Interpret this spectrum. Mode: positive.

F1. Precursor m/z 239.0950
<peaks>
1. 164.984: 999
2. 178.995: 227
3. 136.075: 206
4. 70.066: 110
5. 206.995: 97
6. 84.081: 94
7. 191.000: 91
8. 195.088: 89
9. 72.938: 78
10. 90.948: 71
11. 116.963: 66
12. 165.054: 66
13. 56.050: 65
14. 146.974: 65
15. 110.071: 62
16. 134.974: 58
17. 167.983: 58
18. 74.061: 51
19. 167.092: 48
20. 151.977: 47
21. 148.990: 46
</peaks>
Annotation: Low-mass fragments fit 136.075 C8H10NO+, 110.071 C5H8N3+, 84.081 C5H10N+, 74.061 C3H8NO+, 70.066 C4H8N+, 56.050 C3H6N+. No formula scored well. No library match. tR 16 s.

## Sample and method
MS platform: Q Exactive HF
Run type: medium control
Data set: Pseudomonas donghuensis - fungistatic metabolite - Kinetic profile
Tags: Natural compounds, rhizobacteria, Membrane protein
